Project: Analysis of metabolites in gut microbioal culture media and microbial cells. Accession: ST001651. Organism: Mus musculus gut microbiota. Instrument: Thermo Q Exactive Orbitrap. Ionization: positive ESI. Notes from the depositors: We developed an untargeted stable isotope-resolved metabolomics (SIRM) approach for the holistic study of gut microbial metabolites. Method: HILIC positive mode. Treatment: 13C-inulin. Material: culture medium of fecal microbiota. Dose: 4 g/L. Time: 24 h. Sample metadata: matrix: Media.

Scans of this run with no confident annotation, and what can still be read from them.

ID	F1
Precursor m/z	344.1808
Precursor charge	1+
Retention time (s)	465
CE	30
70.0658   62 [C4H8N+]
72.0814   65 [C4H10N+]
84.0813   11 [C5H10N+]
102.0552   12 [C4H8NO2+]
104.0442   7
116.0707   100 [C5H10NO2+]
117.0740   6
129.1022   60 [C6H13N2O+]
131.9935   12 [C3H2NO5+]
141.1020   7 [C7H13N2O+]
145.0190   6
148.0424   7
150.0492   17
169.1333   25 [C9H17N2O+]
177.9988   21
181.0969   7 [C9H13N2O2+]
183.1489   6 [C10H19N2O+]
197.1282   6 [C10H17N2O2+]
201.1230   52 [C9H17N2O3+]
211.1073   18 [C10H15N2O3+]
227.1022   15 [C10H15N2O4+]
229.1178   17 [C10H17N2O4+]
END
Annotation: [M+H]+ of C15H25N3O6; a weak lead is Glu-Val-Pro, CC(C)C(NC(=O)C(N)CCC(=O)O)C(=O)N1CCCC1C(=O)O or something close to it. Likely class: Carboxylic acids and derivatives. Estimated probability 0.51.
Structure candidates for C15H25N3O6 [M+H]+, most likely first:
Glu-Val-Pro, CC(C)C(NC(=O)C(N)CCC(=O)O)C(=O)N1CCCC1C(=O)O 0.24
something else 0.76

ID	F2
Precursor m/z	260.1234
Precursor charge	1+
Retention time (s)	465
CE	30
70.0658   10 [C4H8N+]
74.0607   5 [C3H8NO+]
84.0449   3 [C4H6NO+]
84.0813   13 [C5H10N+]
86.0969   29 [C5H12N+]
115.0867   5 [C5H11N2O+]
120.0656   5 [C4H10NO3+]
124.0393   16 [C6H6NO2+]
128.0980   4
129.1022   4 [C6H13N2O+]
130.0861   4 [C6H12NO2+]
132.1018   4 [C6H14NO2+]
147.1126   5 [C6H15N2O2+]
148.0602   5 [C5H10NO4+]
159.0762   3 [C6H11N2O3+]
173.0377   5
197.1282   8
213.1230   6
214.1182   16 [C9H16N3O3+ (loss of CH2O2)]
242.1130   5 [C10H16N3O4+ (loss of H2O)]
242.1510   5
260.1235   100 [precursor]
END
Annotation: Tentative composition C10H18N3O5+. Estimated probability 0.51.

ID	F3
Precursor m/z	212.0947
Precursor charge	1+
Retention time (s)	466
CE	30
58.0657   1 [C3H8N+]
72.0815   1 [C4H10N+]
84.0812   1 [C5H10N+]
90.0918   6 [C4H12NO+]
98.0240   1 [C4H4NO2+]
102.0552   1 [C4H8NO2+]
107.0164   1 [C3H7O2S+]
110.0602   2 [C6H8NO+]
110.0715   1
119.0719   1
123.0111   3 [C3H7O3S+ (loss of C4H11NO)]
125.0347   1
141.0003   2
158.0270   1
165.0149   1
168.0689   2 [C5H14NO3S+ (loss of C2H4O)]
168.1130   2
179.0370   4
180.0406   1
195.0396   1
210.0793   1
212.0947   100 [precursor]
END
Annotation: [M+H]+ of C7H17NO4S; best candidate, uncertain: C[N+](C)(CCO)CCCS(=O)(=O)[O-]. Estimated probability 0.63.
Structure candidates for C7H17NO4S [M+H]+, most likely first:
C[N+](C)(CCO)CCCS(=O)(=O)[O-] 0.63
something else 0.37

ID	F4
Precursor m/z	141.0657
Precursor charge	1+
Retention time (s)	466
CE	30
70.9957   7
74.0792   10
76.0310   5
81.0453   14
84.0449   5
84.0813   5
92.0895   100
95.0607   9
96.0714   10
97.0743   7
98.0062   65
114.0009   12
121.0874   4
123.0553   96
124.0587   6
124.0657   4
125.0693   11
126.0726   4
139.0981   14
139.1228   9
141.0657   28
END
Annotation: Ion C6H9N2O2+, likely [M+H]+ of C6H8N2O2; structure open. Much of the strong signal is not assigned to this ion.

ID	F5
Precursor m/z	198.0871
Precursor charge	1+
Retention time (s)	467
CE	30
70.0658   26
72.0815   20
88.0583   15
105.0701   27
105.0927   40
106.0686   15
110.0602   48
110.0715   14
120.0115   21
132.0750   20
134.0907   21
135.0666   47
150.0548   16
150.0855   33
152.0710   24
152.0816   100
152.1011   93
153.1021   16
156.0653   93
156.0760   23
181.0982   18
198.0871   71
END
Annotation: [M+H]+ of C8H11N3O3; a weak lead is N-Acetylhistidine, CC(=O)NC(Cc1cnc[nH]1)C(=O)O or something close to it.

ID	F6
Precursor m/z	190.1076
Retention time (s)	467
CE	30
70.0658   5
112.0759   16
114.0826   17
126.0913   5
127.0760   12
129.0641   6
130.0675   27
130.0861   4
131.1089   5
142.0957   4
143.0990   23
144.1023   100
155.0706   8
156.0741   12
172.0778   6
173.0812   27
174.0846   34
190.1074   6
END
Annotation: Mass differences fit NH3 to 173.0812, CH2O2 to 144.1023. Small ions: 173.0812 C8H13O4+, 144.1023 C7H14NO2+, 127.0760 C7H11O2+, 112.0759 C6H10NO+. No formula scored well. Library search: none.

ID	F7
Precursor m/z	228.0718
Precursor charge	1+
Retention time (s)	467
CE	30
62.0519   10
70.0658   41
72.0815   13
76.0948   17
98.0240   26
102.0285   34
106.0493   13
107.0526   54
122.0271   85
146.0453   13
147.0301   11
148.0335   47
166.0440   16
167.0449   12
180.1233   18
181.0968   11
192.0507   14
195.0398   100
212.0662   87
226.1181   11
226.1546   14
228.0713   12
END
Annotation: Mass differences fit 2 H2O to 192.0507. No formula scored well. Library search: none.

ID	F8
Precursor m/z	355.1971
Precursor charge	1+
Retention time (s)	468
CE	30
70.0658   33 [C4H8N+]
72.0815   10 [C4H10N+]
84.0813   23 [C5H10N+]
86.0969   7 [C5H12N+]
110.0715   21 [C5H8N3+]
129.1022   21 [C6H13N2O+]
130.0862   22 [C6H12NO2+]
136.0756   42 [C8H10NO+]
147.1126   25 [C6H15N2O2+]
156.0766   34 [C6H10N3O2+]
165.0544   58 [C9H9O3+]
173.1281   7 [C8H17N2O2+]
177.0318   6
181.0969   48 [C9H13N2O2+]
182.0810   45 [C9H12NO3+]
202.0625   7
206.1020   12 [C8H16NO5+]
209.0918   31 [C10H13N2O3+]
224.1125   13
235.0821   7
244.1651   6 [C11H22N3O3+]
355.1963   100 [precursor]
END
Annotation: [M+H]+ of C16H26N4O5; a weak lead is PyroGlu-Pro-Lys, NCCCCC(NC(=O)C1CCCN1C(=O)C1CCC(=O)N1)C(=O)O or something close to it. Estimated probability 0.58.
Structure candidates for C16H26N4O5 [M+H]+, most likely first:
PyroGlu-Pro-Lys, NCCCCC(NC(=O)C1CCCN1C(=O)C1CCC(=O)N1)C(=O)O 0.43
C=CC(=O)NCC(=O)N1CCCC1C(=O)NC(CCCCN)C(=O)O (in silico) 0.04
something else 0.53

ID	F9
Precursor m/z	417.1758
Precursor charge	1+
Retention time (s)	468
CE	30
70.0658   100 [C4H8N+]
71.0692   4
72.0814   7 [C4H10N+]
84.0813   5 [C5H10N+]
86.0969   8 [C5H12N+]
116.0708   7 [C5H10NO2+]
125.0710   53 [C6H9N2O+]
129.1022   10 [C6H13N2O+]
130.0649   4 [C9H8N+]
146.0269   5
153.0656   4 [C7H9N2O2+]
159.0915   26 [C10H11N2+]
203.1024   5 [C8H15N2O4+]
256.1438   34 [C15H18N3O+]
257.1471   6
284.1387   10 [C16H18N3O2+]
300.1185   4 [C12H18N3O6+]
303.0969   40 [C15H15N2O5+]
304.1006   7
320.1236   10 [C15H18N3O5+ (loss of C5H7NO)]
END
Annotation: [M+H]+ of C20H24N4O6; a weak lead is O=C(O)CC(NC(=O)C(Cc1c[nH]c2ccccc12)NC(=O)C1CCCN1)C(=O)O or something close to it. Estimated probability 0.70.
Structure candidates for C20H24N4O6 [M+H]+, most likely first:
O=C(O)CC(NC(=O)C(Cc1c[nH]c2ccccc12)NC(=O)C1CCCN1)C(=O)O 0.70
something else 0.30

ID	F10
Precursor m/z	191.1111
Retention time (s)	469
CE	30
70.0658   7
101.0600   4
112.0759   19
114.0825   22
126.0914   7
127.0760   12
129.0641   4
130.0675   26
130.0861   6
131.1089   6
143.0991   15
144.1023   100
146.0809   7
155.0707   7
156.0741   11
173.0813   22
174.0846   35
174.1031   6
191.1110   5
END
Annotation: Tentative composition C8H16NO4+. What was isolated is the M+1 isotope of that ion. Estimated probability 0.69.

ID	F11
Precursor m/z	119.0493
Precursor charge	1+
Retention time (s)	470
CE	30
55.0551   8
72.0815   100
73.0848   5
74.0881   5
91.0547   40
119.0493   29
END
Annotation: Tentative composition C8H7O+. Much of the strong signal is not assigned to this ion.

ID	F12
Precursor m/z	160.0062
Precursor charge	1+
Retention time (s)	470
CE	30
56.0503   11 [C3H6N+]
58.0660   10
60.0816   24
67.0424   5
70.0658   5
84.0449   50 [C4H6NO+ (loss of CO2S)]
86.0064   16 [C3H4NS+ (loss of C2H2O3)]
88.0220   6 [C3H6NS+ (loss of C2O3)]
98.0062   38 [C4H4NS+ (loss of CH2O3)]
101.0600   37
102.0553   31
112.0395   8 [C5H6NO2+ (loss of OS)]
114.0010   93 [C4H4NOS+ (loss of CH2O2)]
114.0374   56
115.0325   9
115.0867   10
132.0112   5 [C4H6NO2S+ (loss of CO)]
141.9956   26 [C5H4NO2S+ (loss of H2O)]
143.0034   91 [C5H5NO2S+•]
144.0654   9
158.0922   15
160.0061   100 [precursor]
END
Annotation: Ion C5H6NO3S+, likely [M+H]+ of C5H5NO3S; structure open. Estimated probability 0.79. The spectrum may be mixed.
Structure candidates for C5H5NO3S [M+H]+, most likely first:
O=C(O)C1=NC=CS(O)=C1 (in silico) 0.18
something else 0.82

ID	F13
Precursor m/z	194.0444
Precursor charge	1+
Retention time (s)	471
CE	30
72.0814   33
100.0760   12
102.0552   5
115.0858   4
123.0110   13
146.0810   27
148.0391   100 [C8H6NO2+ (loss of CH2O2)]
149.0423   9
150.0547   9 [C8H8NO2+ (loss of CO2)]
192.0868   14
192.1228   8
194.0446   64 [precursor]
END
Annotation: [M+H]+ of C9H7NO4; best candidate, uncertain: Dopachrome, O=C1C=C2CC(C(=O)O)NC2=CC1=O. Estimated probability 0.70.
Structure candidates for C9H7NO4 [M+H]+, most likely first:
Dopachrome, O=C1C=C2CC(C(=O)O)NC2=CC1=O 0.70
something else 0.30

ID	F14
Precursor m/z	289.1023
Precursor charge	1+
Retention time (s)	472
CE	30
70.0658   7 [C4H8N+]
72.0815   13 [C4H10N+]
84.0449   21 [C4H6NO+]
102.0552   67 [C4H8NO2+]
112.0759   10 [C6H10NO+]
114.0374   7
114.0551   45 [C5H8NO2+]
116.0707   5 [C5H10NO2+]
118.0863   6 [C5H12NO2+]
130.0498   88 [C5H8NO3+]
131.0531   5
133.0873   9
134.0906   100
140.0704   6 [C7H10NO2+]
142.0498   4 [C6H8NO3+]
148.0602   42 [C5H10NO4+]
160.0424   18
175.1188   5
184.0966   9 [C9H14NO3+]
242.1509   7
253.1393   6
271.1490   16
END
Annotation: Ion C11H17N2O7+, likely [M+H]+ of C11H16N2O7; structure open. Estimated probability 0.77. The spectrum may be mixed.

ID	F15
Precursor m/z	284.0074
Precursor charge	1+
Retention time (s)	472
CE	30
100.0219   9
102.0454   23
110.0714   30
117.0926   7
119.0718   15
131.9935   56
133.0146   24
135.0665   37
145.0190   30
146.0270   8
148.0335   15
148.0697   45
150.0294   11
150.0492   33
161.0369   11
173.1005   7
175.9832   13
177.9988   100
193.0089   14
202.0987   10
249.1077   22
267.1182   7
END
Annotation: Small ions: 150.0294 C6H4N3O2+. No formula scored well. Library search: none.

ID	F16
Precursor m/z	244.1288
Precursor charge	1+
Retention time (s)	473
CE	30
70.0658   100 [C4H8N+]
71.0692   4
84.0449   8 [C4H6NO+]
110.0715   7 [C5H8N3+]
115.0867   7 [C5H11N2O+]
125.0346   5 [C5H5N2O2+]
130.0498   12 [C5H8NO3+]
147.0762   52 [C5H11N2O3+ (loss of C5H7NO)]
181.0605   6 [C8H9N2O3+ (loss of C2H9NO)]
191.0448   6
199.1074   6 [C9H15N2O3+ (loss of CH3NO)]
209.0554   23
227.0658   8
227.1023   10 [C10H15N2O4+ (loss of NH3)]
244.1288   25 [precursor]
END
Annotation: [M+H]+ of C10H17N3O4; a weak lead is Pro-Gln, NC(=O)CCC(NC(=O)C1CCCN1)C(=O)O or something close to it. Likely class: Carboxylic acids and derivatives. Estimated probability 0.57.
Structure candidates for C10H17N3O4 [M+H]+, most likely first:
Pro-Gln, NC(=O)CCC(NC(=O)C1CCCN1)C(=O)O 0.57
something else 0.43

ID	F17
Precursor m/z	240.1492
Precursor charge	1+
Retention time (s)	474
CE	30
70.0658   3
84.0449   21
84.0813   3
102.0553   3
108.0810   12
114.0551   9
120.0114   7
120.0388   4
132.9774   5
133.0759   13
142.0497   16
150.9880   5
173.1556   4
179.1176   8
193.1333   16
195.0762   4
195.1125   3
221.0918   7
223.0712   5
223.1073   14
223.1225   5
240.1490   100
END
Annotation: Tentative composition C15H18N3+.

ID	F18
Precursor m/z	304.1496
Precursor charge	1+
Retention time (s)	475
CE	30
70.0658   66 [C4H8N+]
72.0814   38 [C4H10N+]
84.0813   49 [C5H10N+]
86.0969   100 [C5H12N+]
88.0397   19 [C3H6NO2+]
110.0715   35 [C5H8N3+]
116.0707   68 [C5H10NO2+]
129.1022   83 [C6H13N2O+]
130.0498   21 [C5H8NO3+]
132.1018   22 [C6H14NO2+]
144.1017   35 [C7H14NO2+]
145.0606   17 [C5H9N2O3+]
146.0268   29
151.9832   21
155.0813   14 [C7H11N2O2+]
159.0762   30 [C6H11N2O3+]
184.0424   28
201.1230   25 [C9H17N2O3+]
227.1022   18 [C10H15N2O4+ (loss of C2H7NO2)]
240.1702   28
286.1758   18
304.1499   41 [precursor]
END
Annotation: Ion C12H22N3O6+, likely [M+H]+ of C12H21N3O6; structure open. This scan alone may not settle the call. Estimated probability 0.91.

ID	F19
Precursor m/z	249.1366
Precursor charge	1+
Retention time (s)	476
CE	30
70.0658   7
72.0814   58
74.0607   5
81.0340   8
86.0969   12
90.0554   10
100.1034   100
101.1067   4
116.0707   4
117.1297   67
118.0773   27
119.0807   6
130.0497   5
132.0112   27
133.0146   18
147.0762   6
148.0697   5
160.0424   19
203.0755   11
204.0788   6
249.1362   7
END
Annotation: Small ions: 90.0554 C3H8NO2+, 86.0969 C5H12N+, 72.0814 C4H10N+, 70.0658 C4H8N+. No formula scored well. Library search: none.

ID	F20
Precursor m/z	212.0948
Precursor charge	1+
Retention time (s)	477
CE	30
58.0656   1 [C3H8N+]
70.0658   1 [C4H8N+]
72.0815   2 [C4H10N+]
84.0812   1 [C5H10N+]
90.0918   5 [C4H12NO+]
102.0552   1 [C4H8NO2+]
107.0164   1 [C3H7O2S+]
110.0602   1 [C6H8NO+]
119.0718   1
123.0111   3 [C3H7O3S+ (loss of C4H11NO)]
141.0003   1
150.0581   1 [C5H12NO2S+ (loss of C2H6O2)]
158.0268   1
165.0771   1
165.1044   1
168.0686   1 [C5H14NO3S+ (loss of C2H4O)]
168.1129   3
179.0370   4
180.0408   1
212.0947   100 [precursor]
END
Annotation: [M+H]+ of C7H17NO4S; best candidate, uncertain: C[N+](C)(CCO)CCCS(=O)(=O)[O-]. Likely class: Organic sulfonic acids and derivatives. Estimated probability 0.63.
Structure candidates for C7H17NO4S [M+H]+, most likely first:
C[N+](C)(CCO)CCCS(=O)(=O)[O-] 0.63
something else 0.37

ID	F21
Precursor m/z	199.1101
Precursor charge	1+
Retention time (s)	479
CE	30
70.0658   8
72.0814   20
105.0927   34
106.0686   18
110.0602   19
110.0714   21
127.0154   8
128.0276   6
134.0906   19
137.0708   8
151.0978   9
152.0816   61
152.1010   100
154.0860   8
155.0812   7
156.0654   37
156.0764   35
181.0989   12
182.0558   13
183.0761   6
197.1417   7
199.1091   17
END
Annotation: Mass differences fit H2O to 181.0989. Small ions: 72.0814 C4H10N+, 70.0658 C4H8N+. No formula scored well. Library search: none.

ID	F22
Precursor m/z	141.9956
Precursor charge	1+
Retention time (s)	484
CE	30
70.0294   14 [C3H4NO+ (loss of C2OS)]
70.9957   6 [C3H3S+ (loss of C2HNO2)]
72.0814   6
81.0453   15
82.0293   15 [C4H4NO+ (loss of COS)]
87.9856   25 [C2H2NOS+ (loss of C3H2O)]
95.0608   7
97.0764   33
98.0062   53 [C4H4NS+ (loss of CO2)]
100.1124   12
114.0010   61 [C4H4NOS+ (loss of CO)]
123.0553   100
124.0586   8
141.9956   24 [precursor]
END
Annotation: Tentative composition C5H4NO2S+. Estimated probability 0.67.
